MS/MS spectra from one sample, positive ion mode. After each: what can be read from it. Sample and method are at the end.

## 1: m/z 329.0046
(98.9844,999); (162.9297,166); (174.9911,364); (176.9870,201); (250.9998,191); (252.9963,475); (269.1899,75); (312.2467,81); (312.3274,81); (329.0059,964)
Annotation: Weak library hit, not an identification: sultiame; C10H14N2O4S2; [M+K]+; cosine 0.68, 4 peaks. RT 6 s.

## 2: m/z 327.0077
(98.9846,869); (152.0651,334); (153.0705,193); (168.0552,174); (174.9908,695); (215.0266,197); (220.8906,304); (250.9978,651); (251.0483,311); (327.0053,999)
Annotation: Tentative composition C9H19Cl3O4P+. The call may need more than this one scan. RT 8 s.

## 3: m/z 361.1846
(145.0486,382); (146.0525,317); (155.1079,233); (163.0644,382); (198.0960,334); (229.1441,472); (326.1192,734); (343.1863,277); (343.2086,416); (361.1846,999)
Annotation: Precursor loses C5H8O4 to 229.1441. Small ions: 155.1079 C9H15O2+. RT 19 s.

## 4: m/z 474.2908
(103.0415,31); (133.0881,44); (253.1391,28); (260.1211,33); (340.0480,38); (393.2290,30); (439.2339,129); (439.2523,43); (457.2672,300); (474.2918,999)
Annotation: Precursor loses NH3 to 457.2672. RT 20 s.

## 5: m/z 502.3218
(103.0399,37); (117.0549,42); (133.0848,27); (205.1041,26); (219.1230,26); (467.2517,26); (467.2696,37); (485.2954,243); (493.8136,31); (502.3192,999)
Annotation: Precursor loses NH3 to 485.2954. Small ions: 117.0549 C5H9O3+, 103.0399 C4H7O3+. RT 20 s.

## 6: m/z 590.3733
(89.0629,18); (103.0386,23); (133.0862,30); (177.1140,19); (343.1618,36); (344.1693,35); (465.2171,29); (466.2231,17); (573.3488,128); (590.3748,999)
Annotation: Precursor loses NH3 to 573.3488. Small ions: 103.0386 C4H7O3+. RT 21 s.

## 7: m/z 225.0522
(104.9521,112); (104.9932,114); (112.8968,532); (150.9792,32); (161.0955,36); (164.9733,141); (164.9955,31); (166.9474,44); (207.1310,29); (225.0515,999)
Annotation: Tentative composition C9H14KO4+. Another ion of the same compound would help confirm this. RT 23 s.

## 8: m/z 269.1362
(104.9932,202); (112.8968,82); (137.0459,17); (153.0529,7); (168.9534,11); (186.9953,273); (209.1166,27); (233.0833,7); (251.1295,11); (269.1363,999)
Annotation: Ion formula C12H22NaO5+; adduct and structure open. Another ion of the same compound would help confirm this. RT 23 s.

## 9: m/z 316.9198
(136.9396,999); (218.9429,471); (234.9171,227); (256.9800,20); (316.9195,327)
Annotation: Probably not a sample metabolite as such: salt cluster ion, C4H9O8PNaK2+. Estimated probability 0.97. RT 25 s.

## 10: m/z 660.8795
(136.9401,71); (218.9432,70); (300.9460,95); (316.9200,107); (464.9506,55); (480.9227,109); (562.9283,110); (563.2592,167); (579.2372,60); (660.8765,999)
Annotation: Likely inorganic or metal-containing ion. Estimated probability 0.65. RT 26 s.

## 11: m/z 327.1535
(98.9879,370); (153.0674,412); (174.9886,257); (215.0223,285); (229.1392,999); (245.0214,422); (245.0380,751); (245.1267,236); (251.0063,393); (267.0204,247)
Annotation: Tentative composition C15H23N2O6+. The call may need more than this one scan. RT 27 s.

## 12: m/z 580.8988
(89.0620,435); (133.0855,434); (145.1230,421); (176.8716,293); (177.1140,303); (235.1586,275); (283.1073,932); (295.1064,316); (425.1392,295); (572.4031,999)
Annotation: Small ions: 145.1230 C8H17O2+. RT 29 s.

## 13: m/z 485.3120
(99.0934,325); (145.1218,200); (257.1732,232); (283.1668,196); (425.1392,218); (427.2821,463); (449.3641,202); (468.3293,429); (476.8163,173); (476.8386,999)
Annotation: No confident match or formula. RT 30 s.

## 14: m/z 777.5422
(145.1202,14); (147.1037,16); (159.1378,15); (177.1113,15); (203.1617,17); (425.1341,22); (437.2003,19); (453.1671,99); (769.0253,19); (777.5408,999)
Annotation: No confident match or formula. RT 32 s.

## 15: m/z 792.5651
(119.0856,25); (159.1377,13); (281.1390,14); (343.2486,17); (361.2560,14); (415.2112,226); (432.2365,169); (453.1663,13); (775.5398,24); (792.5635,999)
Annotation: Precursor loses NH3 to 775.5398. Small ions: 119.0856 C9H11+. RT 34 s.

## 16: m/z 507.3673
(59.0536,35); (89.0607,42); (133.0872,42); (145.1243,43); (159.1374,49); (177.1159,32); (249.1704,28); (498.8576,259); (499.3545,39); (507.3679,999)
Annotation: Small ions: 89.0607 C4H9O2+. Possible markers: 89.0607 (polyethylene glycol unit). RT 38 s.

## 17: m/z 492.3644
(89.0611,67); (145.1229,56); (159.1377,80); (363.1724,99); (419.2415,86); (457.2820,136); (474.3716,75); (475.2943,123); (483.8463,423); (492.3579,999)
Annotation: Small ions: 145.1229 C8H17O2+. RT 40 s.

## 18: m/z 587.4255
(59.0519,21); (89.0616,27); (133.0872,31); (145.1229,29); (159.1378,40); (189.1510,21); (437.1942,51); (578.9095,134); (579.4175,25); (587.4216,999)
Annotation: Small ions: 145.1229 C8H17O2+, 133.0872 C6H13O3+. Possible markers: 133.0872 (polyethylene glycol unit). RT 41 s.

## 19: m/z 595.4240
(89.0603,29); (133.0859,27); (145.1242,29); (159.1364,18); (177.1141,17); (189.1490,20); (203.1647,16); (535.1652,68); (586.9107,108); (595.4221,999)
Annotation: Small ions: 89.0603 C4H9O2+. Possible markers: 89.0603 (polyethylene glycol unit). RT 41 s.

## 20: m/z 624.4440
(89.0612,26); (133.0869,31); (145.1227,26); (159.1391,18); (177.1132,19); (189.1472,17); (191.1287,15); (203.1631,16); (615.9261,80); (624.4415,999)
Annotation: Small ions: 159.1391 C9H19O2+, 133.0869 C6H13O3+. Possible markers: 133.0869 (polyethylene glycol unit). RT 41 s.

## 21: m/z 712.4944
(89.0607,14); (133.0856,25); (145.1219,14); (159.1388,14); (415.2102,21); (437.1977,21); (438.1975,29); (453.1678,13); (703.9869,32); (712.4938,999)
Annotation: Small ions: 159.1388 C9H19O2+, 89.0607 C4H9O2+. Possible markers: 89.0607 (polyethylene glycol unit). RT 41 s.

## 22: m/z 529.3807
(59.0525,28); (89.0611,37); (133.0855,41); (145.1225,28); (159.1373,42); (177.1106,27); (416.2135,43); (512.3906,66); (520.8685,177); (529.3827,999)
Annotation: Unassigned. RT 43 s.

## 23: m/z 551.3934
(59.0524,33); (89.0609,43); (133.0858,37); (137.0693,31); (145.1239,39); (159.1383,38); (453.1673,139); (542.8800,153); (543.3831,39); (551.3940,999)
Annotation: Small ions: 89.0609 C4H9O2+. Possible markers: 89.0609 (polyethylene glycol unit). RT 44 s.

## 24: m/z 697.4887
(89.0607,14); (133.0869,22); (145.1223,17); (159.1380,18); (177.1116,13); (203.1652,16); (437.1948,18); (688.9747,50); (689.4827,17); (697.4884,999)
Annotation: Small ions: 133.0869 C6H13O3+, 89.0607 C4H9O2+. Possible markers: 133.0869 (polyethylene glycol unit), 89.0607 (polyethylene glycol unit). RT 44 s.

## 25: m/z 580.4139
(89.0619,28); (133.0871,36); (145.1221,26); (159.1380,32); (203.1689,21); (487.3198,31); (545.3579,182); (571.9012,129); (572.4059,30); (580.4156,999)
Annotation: Small ions: 133.0871 C6H13O3+. Possible markers: 133.0871 (polyethylene glycol unit). RT 46 s.

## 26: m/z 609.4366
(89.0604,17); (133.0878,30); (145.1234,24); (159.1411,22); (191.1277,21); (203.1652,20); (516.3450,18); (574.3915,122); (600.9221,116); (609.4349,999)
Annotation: Small ions: 145.1234 C8H17O2+, 89.0604 C4H9O2+. RT 46 s.

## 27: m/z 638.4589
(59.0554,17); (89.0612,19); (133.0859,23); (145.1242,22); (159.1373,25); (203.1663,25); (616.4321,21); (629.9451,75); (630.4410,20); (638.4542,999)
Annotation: No annotation. RT 46 s.

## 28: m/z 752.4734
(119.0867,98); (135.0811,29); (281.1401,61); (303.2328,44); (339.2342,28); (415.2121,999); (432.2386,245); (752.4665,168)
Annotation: Small ions: 119.0867 C9H11+. Ranked ion formulas (unconfirmed): C44H66NO9+ (100% of fragment height). RT 47 s.

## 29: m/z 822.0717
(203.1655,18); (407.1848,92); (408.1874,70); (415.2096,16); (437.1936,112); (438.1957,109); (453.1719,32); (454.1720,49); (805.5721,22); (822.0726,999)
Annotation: No annotation. RT 49 s.

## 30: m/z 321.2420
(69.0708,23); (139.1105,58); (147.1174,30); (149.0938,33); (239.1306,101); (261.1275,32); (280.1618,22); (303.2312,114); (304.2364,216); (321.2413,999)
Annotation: Ion formula C20H33O3+; adduct and structure open. RT 50 s.

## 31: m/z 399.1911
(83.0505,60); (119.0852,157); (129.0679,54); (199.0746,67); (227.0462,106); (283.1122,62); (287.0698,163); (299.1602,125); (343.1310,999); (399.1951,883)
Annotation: Precursor loses C4H8 to 343.1310. Small ions: 119.0852 C9H11+. Ranked ion formulas (unconfirmed): C22H27N2O5+ (64% of fragment height). RT 55 s.

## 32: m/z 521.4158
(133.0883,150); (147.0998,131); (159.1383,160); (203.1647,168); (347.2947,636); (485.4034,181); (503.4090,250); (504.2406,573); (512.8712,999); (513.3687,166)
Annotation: Unknown. RT 56 s.

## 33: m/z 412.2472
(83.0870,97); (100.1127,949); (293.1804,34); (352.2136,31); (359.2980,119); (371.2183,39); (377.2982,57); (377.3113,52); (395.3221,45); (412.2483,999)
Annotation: Small ions: 100.1127 C6H14N+. Ranked ion formulas (unconfirmed): C25H34NO4+ (32% of fragment height). RT 61 s.

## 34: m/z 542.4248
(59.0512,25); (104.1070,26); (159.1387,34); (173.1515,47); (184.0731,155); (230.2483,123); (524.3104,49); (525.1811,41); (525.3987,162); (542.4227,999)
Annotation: Precursor loses NH3 to 525.3987. Small ions: 159.1387 C9H19O2+, 104.1070 C5H14NO+. Possible markers: 104.1070 (choline). RT 61 s.

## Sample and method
Organism or sample type: Homo sapiens
Study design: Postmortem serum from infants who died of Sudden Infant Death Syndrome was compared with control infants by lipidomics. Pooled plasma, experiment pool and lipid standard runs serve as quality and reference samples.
Clinical group: Sudden Infant Death Syndrome
Material: postmortem serum
Method: positive mode
Dataset: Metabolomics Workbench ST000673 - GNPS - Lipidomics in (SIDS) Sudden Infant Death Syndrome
